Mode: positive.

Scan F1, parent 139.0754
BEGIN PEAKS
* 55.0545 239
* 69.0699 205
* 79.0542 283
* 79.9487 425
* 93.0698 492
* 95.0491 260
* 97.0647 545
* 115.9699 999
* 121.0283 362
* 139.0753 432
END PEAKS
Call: Ion formula C8H11O2+; adduct and structure open. Observed at 118 s.
Annotated peaks: 139.0753: C8H11O2+ precursor | 97.0647: C6H9O+ (C2H2O lost) | 95.0491: C6H7O+ (C2H4O lost) | 93.0698: C7H9+ (CH2O2 lost) | 79.0542: C6H7+ (C2H4O2 lost) | 69.0699: C5H9+ (C3H2O2 lost) | 55.0545: C4H7+ (C4H4O2 lost)

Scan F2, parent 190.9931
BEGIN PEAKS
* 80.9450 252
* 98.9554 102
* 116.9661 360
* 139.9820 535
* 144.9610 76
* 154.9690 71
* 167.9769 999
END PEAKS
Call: Reads as inorganic or metal-containing ion. Observed at 119 s.

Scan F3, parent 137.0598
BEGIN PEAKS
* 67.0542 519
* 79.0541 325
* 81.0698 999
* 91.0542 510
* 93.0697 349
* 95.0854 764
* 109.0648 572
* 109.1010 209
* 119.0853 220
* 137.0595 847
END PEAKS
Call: Likely formula C8H8O2 ([M+H]+, ion C8H9O2+). Observed at 120 s.
Annotated peaks: 137.0595: C8H9O2+ precursor | 109.0648: C7H9O+ (CO lost) | 93.0697: C7H9+ (CO2 lost) | 91.0542: C7H7+ (CH2O2 lost) | 81.0698: C6H9+ (C2O2 lost) | 79.0541: C6H7+ (C2H2O2 lost) | 67.0542: C5H7+ (C3H2O2 lost)
Candidates for C8H8O2 [M+H]+, with the chance of each: Phenylacetic acid, O=C(O)Cc1ccccc1: 10% | 4-Hydroxyphenylacetaldehyde, O=CCc1ccc(O)cc1: 4% | none of these: 86%

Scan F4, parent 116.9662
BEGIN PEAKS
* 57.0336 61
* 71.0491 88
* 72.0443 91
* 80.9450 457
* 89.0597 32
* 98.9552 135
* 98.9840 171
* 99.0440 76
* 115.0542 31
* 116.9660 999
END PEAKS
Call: Reads as inorganic or metal-containing ion. A better scan would help confirm this. Observed at 121 s.

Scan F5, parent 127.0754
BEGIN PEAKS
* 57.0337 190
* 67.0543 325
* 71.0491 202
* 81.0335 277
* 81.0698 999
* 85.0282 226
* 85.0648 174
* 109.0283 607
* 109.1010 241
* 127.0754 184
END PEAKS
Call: Likely formula C7H10O2 ([M+H]+, ion C7H11O2+). Observed at 121 s.
Annotated peaks: 127.0754: C7H11O2+ precursor | 85.0648: C5H9O+ (C2H2O lost) | 85.0282: C4H5O2+ (C3H6 lost) | 81.0698: C6H9+ (CH2O2 lost) | 81.0335: C5H5O+ (C2H6O lost) | 71.0491: C4H7O+ (C3H4O lost) | 67.0543: C5H7+ (C2H4O2 lost) | 57.0337: C3H5O+ (C4H6O lost)

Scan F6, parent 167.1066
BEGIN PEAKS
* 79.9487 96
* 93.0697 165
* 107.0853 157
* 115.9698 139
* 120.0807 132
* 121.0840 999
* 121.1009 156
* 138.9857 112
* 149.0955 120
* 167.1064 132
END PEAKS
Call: Losses from the precursor: H2O to 149.0955, CH2O2 to 121.1009, C2H4O2 to 107.0853. Low-mass fragments fit 149.0955 C10H13O+, 121.1009 C9H13+, 120.0807 C8H10N+, 107.0853 C8H11+, 93.0697 C7H9+. Observed at 122 s.

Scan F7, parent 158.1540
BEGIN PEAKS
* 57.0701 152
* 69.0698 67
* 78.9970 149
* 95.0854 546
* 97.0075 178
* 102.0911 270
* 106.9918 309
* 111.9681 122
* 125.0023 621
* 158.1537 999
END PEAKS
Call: Likely formula C9H19NO ([M+H]+, ion C9H20NO+). Observed at 123 s.

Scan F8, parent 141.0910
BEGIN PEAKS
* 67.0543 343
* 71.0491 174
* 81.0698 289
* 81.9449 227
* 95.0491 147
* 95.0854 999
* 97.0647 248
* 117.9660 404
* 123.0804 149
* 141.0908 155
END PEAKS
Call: Likely formula C8H12O2 ([M+H]+, ion C8H13O2+). Observed at 123 s.
Annotated peaks: 141.0908: C8H13O2+ precursor | 123.0804: C8H11O+ (H2O lost) | 97.0647: C6H9O+ (C2H4O lost) | 95.0854: C7H11+ (CH2O2 lost) | 95.0491: C6H7O+ (C2H6O lost) | 81.0698: C6H9+ (C2H4O2 lost) | 71.0491: C4H7O+ (C4H6O lost) | 67.0543: C5H7+ (C3H6O2 lost)
Candidates for C8H14O3 [M+H-H2O]+, with the chance of each: 2-Oxooctanoic acid, CCCCCCC(=O)C(=O)O: 10% | 4-keto-n-caprylic acid, CCCCC(=O)CCC(=O)O: 4% | none of these: 86%

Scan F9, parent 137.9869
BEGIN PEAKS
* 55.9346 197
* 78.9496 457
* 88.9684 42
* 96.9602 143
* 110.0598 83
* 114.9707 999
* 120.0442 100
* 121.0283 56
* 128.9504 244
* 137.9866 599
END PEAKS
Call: Reads as iron adduct ion (FeC4H6N2+). Observed at 128 s.

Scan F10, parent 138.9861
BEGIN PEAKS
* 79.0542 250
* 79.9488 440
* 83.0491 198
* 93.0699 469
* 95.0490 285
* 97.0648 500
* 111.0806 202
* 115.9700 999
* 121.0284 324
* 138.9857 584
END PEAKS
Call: Unknown. Observed at 129 s.

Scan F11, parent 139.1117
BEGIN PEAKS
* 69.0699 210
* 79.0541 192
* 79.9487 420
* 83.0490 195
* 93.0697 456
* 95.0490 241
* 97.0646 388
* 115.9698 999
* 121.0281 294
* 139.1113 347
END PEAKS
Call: Ion formula C9H15O+; adduct and structure open. Observed at 135 s.
Annotated peaks: 139.1113: C9H15O+ precursor | 97.0646: C6H9O+ (C3H6 lost) | 95.0490: C6H7O+ (C3H8 lost) | 93.0697: C7H9+ (C2H6O lost) | 83.0490: C5H7O+ (C4H8 lost) | 79.0541: C6H7+ (C3H8O lost) | 69.0699: C5H9+ (C4H6O lost)

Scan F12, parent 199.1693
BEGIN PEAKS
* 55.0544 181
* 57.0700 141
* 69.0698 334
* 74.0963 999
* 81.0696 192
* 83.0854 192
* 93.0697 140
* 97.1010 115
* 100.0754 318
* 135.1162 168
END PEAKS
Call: Likely formula C12H22O2 ([M+H]+, ion C12H23O2+). Observed at 138 s.
Annotated peaks: 135.1162: C10H15+ (C2H8O2 lost) | 97.1010: C7H13+ | 93.0697: C7H9+ | 83.0854: C6H11+ | 81.0696: C6H9+ | 69.0698: C5H9+ | 57.0700: C4H9+ | 55.0544: C4H7+

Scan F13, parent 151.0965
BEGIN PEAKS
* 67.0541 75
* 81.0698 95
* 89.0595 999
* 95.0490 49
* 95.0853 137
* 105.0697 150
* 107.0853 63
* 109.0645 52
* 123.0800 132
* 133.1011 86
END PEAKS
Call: [M+H]+ of C6H14O4, probably Triethylene glycol, OCCOCCOCCO. Class: Organooxygen compounds. Observed at 138 s.
Annotated peaks: 89.0595: C4H9O2+ (C2H6O2 lost) | 67.0541: C5H7+ (CH8O4 lost)
Candidates for C6H14O4 [M+H]+, with the chance of each: Triethylene glycol, OCCOCCOCCO: 79% | none of these: 21%

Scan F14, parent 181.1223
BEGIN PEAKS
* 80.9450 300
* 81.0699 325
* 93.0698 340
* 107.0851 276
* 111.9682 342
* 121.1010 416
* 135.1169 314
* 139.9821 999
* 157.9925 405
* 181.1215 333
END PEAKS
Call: Ion formula C11H17O2+; adduct and structure open. Observed at 140 s.
Annotated peaks: 181.1215: C11H17O2+ precursor | 135.1169: C10H15+ (CH2O2 lost) | 121.1010: C9H13+ (C2H4O2 lost) | 107.0851: C8H11+ (C3H6O2 lost) | 93.0698: C7H9+ (C4H8O2 lost) | 81.0699: C6H9+

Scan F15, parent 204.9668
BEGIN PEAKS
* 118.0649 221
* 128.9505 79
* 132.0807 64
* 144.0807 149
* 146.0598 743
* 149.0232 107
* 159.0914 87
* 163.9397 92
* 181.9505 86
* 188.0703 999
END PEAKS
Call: Reads as inorganic or metal-containing ion. A better scan would help confirm this. Observed at 141 s.

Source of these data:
Sample origin: Mus musculus
Mass spectrometer: Q Exactive
Title: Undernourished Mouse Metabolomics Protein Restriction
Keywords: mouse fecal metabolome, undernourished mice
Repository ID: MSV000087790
